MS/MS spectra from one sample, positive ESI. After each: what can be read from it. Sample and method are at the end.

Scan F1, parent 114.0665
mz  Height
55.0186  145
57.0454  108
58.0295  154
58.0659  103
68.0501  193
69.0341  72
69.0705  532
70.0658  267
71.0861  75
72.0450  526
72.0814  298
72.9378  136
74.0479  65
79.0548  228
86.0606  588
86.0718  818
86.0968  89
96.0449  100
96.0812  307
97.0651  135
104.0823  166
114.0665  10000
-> Ion formula C4H8N3O+; adduct and structure open. RT 2.6 min.

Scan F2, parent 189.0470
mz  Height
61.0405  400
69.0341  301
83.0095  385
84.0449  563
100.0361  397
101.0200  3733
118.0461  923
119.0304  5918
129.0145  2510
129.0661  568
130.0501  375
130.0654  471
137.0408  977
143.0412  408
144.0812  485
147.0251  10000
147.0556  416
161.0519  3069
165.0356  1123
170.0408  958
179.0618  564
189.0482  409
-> Neutral losses: CO to 161.0519. No formula scored well. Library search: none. RT 2.8 min.

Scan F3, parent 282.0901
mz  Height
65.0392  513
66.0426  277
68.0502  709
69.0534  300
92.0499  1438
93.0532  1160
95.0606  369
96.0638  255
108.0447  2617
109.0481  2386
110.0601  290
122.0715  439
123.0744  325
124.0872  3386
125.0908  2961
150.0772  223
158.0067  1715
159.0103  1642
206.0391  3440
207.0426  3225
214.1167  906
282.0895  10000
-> By mass alone: 124.0872 C6H10N3+, 122.0715 C6H8N3+, 108.0447 C6H6NO+, 95.0606 C5H7N2+, 92.0499 C6H6N+, 68.0502 C4H6N+, 65.0392 C5H5+. No formula scored well. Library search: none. RT 2.6 min.

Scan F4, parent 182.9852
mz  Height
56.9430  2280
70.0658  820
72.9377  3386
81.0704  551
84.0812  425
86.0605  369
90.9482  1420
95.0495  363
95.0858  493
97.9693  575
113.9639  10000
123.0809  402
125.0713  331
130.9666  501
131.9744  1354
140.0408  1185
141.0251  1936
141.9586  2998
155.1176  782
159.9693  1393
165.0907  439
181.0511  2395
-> Reads as iron adduct ion (FeC5H7N2O2+). RT 2.6 min.

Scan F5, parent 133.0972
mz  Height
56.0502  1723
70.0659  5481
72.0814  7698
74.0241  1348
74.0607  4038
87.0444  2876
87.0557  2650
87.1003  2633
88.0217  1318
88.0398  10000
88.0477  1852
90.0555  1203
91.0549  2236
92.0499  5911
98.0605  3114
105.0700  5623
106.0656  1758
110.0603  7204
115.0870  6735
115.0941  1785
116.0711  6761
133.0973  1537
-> C5H13N2O2+; most likely C5H12N2O2 as [M+H]+. No structure assigned. RT 2.8 min.
Fragment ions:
  56.0502 C3H6N+ (C2H7NO2 lost)
  70.0659 C4H8N+ (CH5NO2 lost)
  72.0814 C4H10N+ (CH3NO2 lost)
  74.0241 C2H4NO2+ (C3H9N lost)
  74.0607 C3H8NO+ (C2H5NO lost)
  87.0444 C4H7O2+ (CH6N2 lost)
  87.0557 C3H7N2O+ (C2H6O lost)
  88.0398 C3H6NO2+ (C2H7N lost)
  90.0555 C3H8NO2+ (C2H5N lost)
  98.0605 C5H8NO+ (H2O + NH3 lost)
  115.0870 C5H11N2O+ (H2O lost)
  116.0711 C5H10NO2+ (NH3 lost)
  133.0973 C5H13N2O2+ precursor

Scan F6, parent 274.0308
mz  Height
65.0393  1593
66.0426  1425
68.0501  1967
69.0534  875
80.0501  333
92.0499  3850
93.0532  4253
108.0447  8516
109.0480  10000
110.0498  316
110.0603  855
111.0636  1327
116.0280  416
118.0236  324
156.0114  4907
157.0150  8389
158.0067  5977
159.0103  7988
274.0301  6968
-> By mass alone: 108.0447 C6H6NO+, 92.0499 C6H6N+, 68.0501 C4H6N+, 65.0393 C5H5+. Tentative formulas, best first: C9H12N3O3S2+ (76% of fragment height). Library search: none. RT 2.7 min.

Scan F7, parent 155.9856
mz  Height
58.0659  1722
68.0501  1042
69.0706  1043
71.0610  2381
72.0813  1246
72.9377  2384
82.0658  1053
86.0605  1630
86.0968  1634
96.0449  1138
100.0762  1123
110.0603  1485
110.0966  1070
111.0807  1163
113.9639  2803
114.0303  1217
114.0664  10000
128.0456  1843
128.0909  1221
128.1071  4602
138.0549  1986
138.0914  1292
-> No formula scored well. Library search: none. RT 2.4 min.

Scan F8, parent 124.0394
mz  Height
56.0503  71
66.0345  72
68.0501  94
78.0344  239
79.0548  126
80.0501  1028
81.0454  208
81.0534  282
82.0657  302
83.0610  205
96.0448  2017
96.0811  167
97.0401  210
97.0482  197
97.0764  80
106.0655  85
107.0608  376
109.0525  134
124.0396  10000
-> Likely nicotinic acid, O=C(O)c1cccnc1 (C6H5NO2, [M+H]+). Class: Pyridines and derivatives. RT 2.5 min.
Possible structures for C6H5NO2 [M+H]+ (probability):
  nicotinic acid, O=C(O)c1cccnc1 0.86
  other 0.14
Fragment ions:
  68.0501 C4H6N+ (C2O2 lost)
  78.0344 C5H4N+ (CH2O2 lost)
  80.0501 C5H6N+ (CO2 lost)
  96.0448 C5H6NO+ (CO lost)
  124.0396 C6H6NO2+ precursor

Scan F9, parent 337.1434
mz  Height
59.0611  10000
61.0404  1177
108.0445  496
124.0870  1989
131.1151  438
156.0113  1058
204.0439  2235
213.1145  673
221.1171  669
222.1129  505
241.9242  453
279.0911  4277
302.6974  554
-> By mass alone: 124.0870 C6H10N3+, 59.0611 C2H7N2+. No formula scored well. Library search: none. RT 2.6 min.

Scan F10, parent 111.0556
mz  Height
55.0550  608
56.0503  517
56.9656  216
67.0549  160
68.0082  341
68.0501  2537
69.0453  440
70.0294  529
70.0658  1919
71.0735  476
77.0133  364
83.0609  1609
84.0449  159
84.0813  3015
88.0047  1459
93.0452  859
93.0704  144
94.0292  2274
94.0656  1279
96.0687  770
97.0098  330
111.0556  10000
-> Neutral losses: NH3 to 94.0292, H2O to 93.0452, CO to 83.0609, HNCO to 68.0501. By mass alone: 94.0292 C5H4NO+, 93.0452 C5H5N2+, 84.0449 C4H6NO+, 83.0609 C4H7N2+, 70.0294 C3H4NO+, 69.0453 C3H5N2+, 68.0501 C4H6N+, 67.0549 C5H7+, 56.0503 C3H6N+, 55.0550 C4H7+. No formula scored well. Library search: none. RT 2.6 min.

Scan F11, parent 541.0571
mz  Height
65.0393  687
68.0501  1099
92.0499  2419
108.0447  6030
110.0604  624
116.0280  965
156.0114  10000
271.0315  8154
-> Possibly a dimer of the ion at 271.0315. By mass alone: 110.0604 C6H8NO+, 108.0447 C6H6NO+, 92.0499 C6H6N+, 68.0501 C4H6N+, 65.0393 C5H5+. No formula scored well. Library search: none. RT 2.7 min.

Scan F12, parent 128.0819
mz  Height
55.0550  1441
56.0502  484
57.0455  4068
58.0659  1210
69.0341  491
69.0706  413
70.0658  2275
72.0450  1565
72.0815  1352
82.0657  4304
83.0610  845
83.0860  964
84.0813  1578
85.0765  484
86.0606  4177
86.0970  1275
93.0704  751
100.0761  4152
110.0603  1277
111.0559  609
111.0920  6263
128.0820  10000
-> Ion formula C5H10N3O+; adduct and structure open. RT 2.9 min.

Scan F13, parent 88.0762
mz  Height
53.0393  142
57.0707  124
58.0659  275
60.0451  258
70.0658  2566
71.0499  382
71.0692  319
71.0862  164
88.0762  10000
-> C4H10NO+; most likely C4H9NO as [M+H]+. No structure assigned. RT 2.9 min.
Possible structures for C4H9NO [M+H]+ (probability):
  2-methylazetidin-2-ol, CC1(O)CCN1 0.07
  3-aminobut-3-en-2-ol, C=C(N)C(C)O 0.05
  1-imino-2-methylpropan-2-ol, CC(C)(O)C=N 0.03
  other 0.85
Fragment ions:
  53.0393 C4H5+ (H2O + NH3 lost)
  58.0659 C3H8N+ (CH2O lost)
  60.0451 C2H6NO+ (C2H4 lost)
  70.0658 C4H8N+ (H2O lost)
  71.0499 C4H7O+ (NH3 lost)
  88.0762 C4H10NO+ precursor

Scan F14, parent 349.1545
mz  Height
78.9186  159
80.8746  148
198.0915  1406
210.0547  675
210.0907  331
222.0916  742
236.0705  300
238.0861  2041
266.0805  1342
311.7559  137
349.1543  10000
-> Best ion formula, uncertain: C21H21N2O3+. RT 2.9 min.
Fragment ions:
  198.0915 C13H12NO+
  210.0547 C13H8NO2+
  210.0907 C14H12NO+
  222.0916 C15H12NO+
  236.0705 C15H10NO2+
  238.0861 C15H12NO2+
  266.0805 C16H12NO3+ (C5H9N lost)
  349.1543 C21H21N2O3+ precursor

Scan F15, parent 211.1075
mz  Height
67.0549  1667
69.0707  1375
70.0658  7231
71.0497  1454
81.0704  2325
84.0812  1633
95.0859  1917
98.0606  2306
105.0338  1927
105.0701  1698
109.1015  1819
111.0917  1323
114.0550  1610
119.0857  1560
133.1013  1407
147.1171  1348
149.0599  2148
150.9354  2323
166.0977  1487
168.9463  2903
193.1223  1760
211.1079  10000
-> C10H15N2O3+; most likely C10H14N2O3 as [M+H]+. No structure assigned. RT 2.6 min.
Fragment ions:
  67.0549 C5H7+
  69.0707 C5H9+
  70.0658 C4H8N+
  71.0497 C4H7O+
  81.0704 C6H9+
  84.0812 C5H10N+
  95.0859 C7H11+
  98.0606 C5H8NO+
  105.0338 C7H5O+
  105.0701 C8H9+
  109.1015 C8H13+
  111.0917 C6H11N2+
  114.0550 C5H8NO2+ (C5H7NO lost)
  119.0857 C9H11+ (CH4N2O3 lost)
  149.0599 C9H9O2+ (CH6N2O lost)
  211.1079 C10H15N2O3+ precursor

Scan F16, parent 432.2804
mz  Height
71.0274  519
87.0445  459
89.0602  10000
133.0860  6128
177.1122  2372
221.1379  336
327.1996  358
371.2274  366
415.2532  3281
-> Likely Nonaethylene glycol, OCCOCCOCCOCCOCCOCCOCCOCCOCCO (C18H38O10, [M+NH4]+). Class: Organooxygen compounds. RT 2.9 min.
Possible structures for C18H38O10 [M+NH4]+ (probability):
  Nonaethylene glycol, OCCOCCOCCOCCOCCOCCOCCOCCOCCO 0.88
  other 0.12
Fragment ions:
  87.0445 C4H7O2+
  89.0602 C4H9O2+ (*CCOCCO)
  133.0860 C6H13O3+ (*CCOCCOCCO)
  177.1122 C8H17O4+ (*CCOCCOCCOCCO)
  415.2532 C18H39O10+ (NH3 lost)

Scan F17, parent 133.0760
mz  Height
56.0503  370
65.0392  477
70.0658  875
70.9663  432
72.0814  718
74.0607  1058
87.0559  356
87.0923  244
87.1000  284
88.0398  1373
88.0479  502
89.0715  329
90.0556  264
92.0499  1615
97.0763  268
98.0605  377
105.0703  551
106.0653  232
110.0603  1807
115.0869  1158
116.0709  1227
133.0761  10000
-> Ion formula C8H9N2+; adduct and structure open. RT 2.7 min.

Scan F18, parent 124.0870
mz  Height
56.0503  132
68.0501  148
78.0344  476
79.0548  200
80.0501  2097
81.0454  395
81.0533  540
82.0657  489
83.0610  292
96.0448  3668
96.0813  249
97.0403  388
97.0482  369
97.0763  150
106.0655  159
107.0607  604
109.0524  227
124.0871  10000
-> C6H10N3+; most likely C6H9N3 as [M+H]+. No structure assigned. RT 2.6 min.

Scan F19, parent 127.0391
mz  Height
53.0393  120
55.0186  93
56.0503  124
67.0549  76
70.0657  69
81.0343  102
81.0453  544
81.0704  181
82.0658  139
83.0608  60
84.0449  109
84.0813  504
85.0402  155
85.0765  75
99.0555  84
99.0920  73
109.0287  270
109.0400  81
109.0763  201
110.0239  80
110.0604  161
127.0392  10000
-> Neutral losses: H2O to 109.0287, CH2O2 to 81.0343, C2H2O3 to 53.0393. By mass alone: 109.0287 C6H5O2+, 85.0402 C3H5N2O+, 81.0453 C4H5N2+, 81.0343 C5H5O+, 67.0549 C5H7+, 55.0186 C3H3O+, 53.0393 C4H5+. No formula scored well. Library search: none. RT 2.5 min.

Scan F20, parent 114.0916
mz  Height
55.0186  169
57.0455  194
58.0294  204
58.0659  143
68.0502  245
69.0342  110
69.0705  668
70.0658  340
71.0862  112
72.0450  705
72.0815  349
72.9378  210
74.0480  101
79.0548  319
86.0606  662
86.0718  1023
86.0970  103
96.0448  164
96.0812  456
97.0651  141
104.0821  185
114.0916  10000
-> Ion formula C6H12NO+; adduct and structure open. RT 2.7 min.
Possible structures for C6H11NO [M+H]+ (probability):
  2,3,4,5-tetrahydro-1H-azepin-7-ol, OC1=CCCCCN1 0.05
  2-iminohexanal, CCCCC(=N)C=O 0.05
  other 0.90
Fragment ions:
  55.0186 C3H3O+ (C3H9N lost)
  58.0294 C2H4NO+ (C4H8 lost)
  58.0659 C3H8N+ (C3H4O lost)
  68.0502 C4H6N+ (C2H6O lost)
  69.0342 C4H5O+ (C2H7N lost)
  69.0705 C5H9+ (CH3NO lost)
  70.0658 C4H8N+ (C2H4O lost)
  71.0862 C5H11+ (HNCO lost)
  72.0450 C3H6NO+ (C3H6 lost)
  72.0815 C4H10N+ (C2H2O lost)
  79.0548 C6H7+ (H2O + NH3 lost)
  86.0606 C4H8NO+ (C2H4 lost)
  86.0970 C5H12N+ (CO lost)
  96.0812 C6H10N+ (H2O lost)
  97.0651 C6H9O+ (NH3 lost)
  114.0916 C6H12NO+ precursor

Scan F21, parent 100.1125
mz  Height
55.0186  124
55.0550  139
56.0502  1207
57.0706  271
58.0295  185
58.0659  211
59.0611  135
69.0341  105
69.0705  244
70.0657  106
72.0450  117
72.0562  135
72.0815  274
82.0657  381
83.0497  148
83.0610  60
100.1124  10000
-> Best ion formula, uncertain: C6H14N+. RT 2.5 min.
Fragment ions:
  55.0550 C4H7+ (C2H7N lost)
  56.0502 C3H6N+ (C3H8 lost)
  57.0706 C4H9+ (C2H5N lost)
  58.0659 C3H8N+ (C3H6 lost)
  69.0705 C5H9+ (CH5N lost)
  70.0657 C4H8N+ (C2H6 lost)
  72.0815 C4H10N+ (C2H4 lost)
  100.1124 C6H14N+ precursor

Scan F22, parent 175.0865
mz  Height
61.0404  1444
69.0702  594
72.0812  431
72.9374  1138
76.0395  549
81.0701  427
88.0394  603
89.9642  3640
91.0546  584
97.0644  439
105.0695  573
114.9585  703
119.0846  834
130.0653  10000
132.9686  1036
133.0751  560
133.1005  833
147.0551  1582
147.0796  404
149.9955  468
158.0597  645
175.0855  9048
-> C10H11N2O+; most likely C10H10N2O as [M+H]+. No structure assigned. RT 2.6 min.
Fragment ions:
  81.0701 C6H9+ (C4H2N2O lost)
  91.0546 C7H7+ (C3H4N2O lost)
  97.0644 C6H9O+ (C4H2N2 lost)
  105.0695 C8H9+ (C2H2N2O lost)
  130.0653 C9H8N+ (CH3NO lost)
  147.0551 C8H7N2O+ (C2H4 lost)
  158.0597 C10H8NO+ (NH3 lost)
  175.0855 C10H11N2O+ precursor

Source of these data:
Instrument: Q Exactive Plus
Study design: Swab extracts in 50% ethanol were compared with standards, blanks and pooled QC runs.
Run details: run type: standard; method: positive mode, Q Exactive Plus; material: carnitine standard
Dataset: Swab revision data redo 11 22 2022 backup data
